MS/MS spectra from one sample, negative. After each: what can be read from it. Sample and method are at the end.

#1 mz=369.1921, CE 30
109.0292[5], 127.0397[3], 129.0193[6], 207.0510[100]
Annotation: Formula candidates: C19H29O7- 0.90. If right, neutral C19H30O7, [M-H]-. Assuming C19H29O7-: assigned ions: 207.0510 C7H11O7-, 129.0193 C5H5O4-, 109.0292 C6H5O2-. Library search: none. The spectrum may be mixed. It comes off at 138 s.

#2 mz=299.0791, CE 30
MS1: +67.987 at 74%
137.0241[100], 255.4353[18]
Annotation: Ion C13H15O8-, likely [M-H]- of C13H16O8; structure open. A better scan would help confirm this. (p = 0.76). It comes off at 138 s.
Annotated peaks: m/z 137.0241 C7H5O3-
Candidates for C13H16O8 [M-H]-, with the chance of each: 0.10 glucosyl salicylate, O=C(OC1OC(CO)C(O)C(O)C1O)c1ccccc1O | 0.03 O=C(O)c1cccc(OC2OC(CO)C(O)C(O)C2O)c1 | 0.03 1-(4-Hydroxybenzoyl)glucose, O=C(OC1OC(CO)C(O)C(O)C1O)c1ccc(O)cc1 | 0.84 something else

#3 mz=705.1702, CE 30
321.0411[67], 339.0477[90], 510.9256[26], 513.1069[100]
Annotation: Ion formula probably C32H33O18-. A better scan would help confirm this. (p = 0.69). It comes off at 142 s.
Annotated peaks: m/z 513.1069 C18H25O17-
Candidates for C32H34O18 [M-H]-, with the chance of each: 0.25 O=C(OC1CC(O)(C(=O)O)CC(O)C1O)C1=Cc2cc(O)c(O)cc2C(c2ccc(O)c(O)c2)C1C(=O)OC1CC(O)(C(=O)O)CC(O)C1O | 0.75 something else

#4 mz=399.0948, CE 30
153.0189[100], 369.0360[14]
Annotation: The ion is C17H19O11-. A better scan would help confirm this. (p = 0.95) The spectrum may be mixed. It comes off at 146 s.
Annotated peaks: m/z 153.0189 C7H5O4-

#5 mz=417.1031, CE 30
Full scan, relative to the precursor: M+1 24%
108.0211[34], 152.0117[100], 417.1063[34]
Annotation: [M-H]- of C17H22O12; a weak lead is O=C(O)c1cc(OC2OCC(O)C(O)C2OC2OCC(O)(CO)C2O)ccc1O or something close to it. Class: Organooxygen compounds. (p = 0.52). It comes off at 142 s.
Annotated peaks: m/z 108.0211 C6H4O2-• | m/z 152.0117 C7H4O4-• | m/z 417.1063 C17H21O12- precursor
Candidates for C17H22O12 [M-H]-, with the chance of each: 0.30 O=C(O)c1cc(OC2OCC(O)C(O)C2OC2OCC(O)(CO)C2O)ccc1O | 0.70 something else

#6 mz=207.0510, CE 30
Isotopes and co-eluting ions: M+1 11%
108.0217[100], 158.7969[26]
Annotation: The ion is C7H11O7-. May be an in-source fragment. (p = 0.98). It comes off at 143 s.
Annotated peaks: m/z 108.0217 C6H4O2-•

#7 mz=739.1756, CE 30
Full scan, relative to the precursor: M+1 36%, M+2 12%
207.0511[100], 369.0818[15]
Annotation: Ion C32H35O20-, likely [2M-H]- of C16H18O10; structure open. This ion alone may not settle the call. (p = 0.93). It comes off at 138 s.
Annotated peaks: m/z 207.0511 C7H11O7- | m/z 369.0818 C16H17O10-

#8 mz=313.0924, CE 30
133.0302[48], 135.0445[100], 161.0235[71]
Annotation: Ion C14H17O8-, likely [M-H]- of C14H18O8; structure open. A better scan would help confirm this. (p = 0.86). It comes off at 147 s.
Annotated peaks: m/z 133.0302 C8H5O2- | m/z 135.0445 C8H7O2- | m/z 161.0235 C9H5O3-

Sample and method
Sample origin: Ipomoea batatas
Instrument: Shimadzu LCMS-9030
Preparation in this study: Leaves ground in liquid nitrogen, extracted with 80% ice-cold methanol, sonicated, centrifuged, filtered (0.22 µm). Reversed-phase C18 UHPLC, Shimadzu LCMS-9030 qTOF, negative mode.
Sample: method: reversed-phase C18, negative mode, Shimadzu LCMS-9030 qTOF; material: leaves; strain: Bellevue; extract: 80% methanol; number: 3
Study: Metabolomic profiles of sweet potato (Ipomoea batatas) cultivars: Insights into biochemical differences
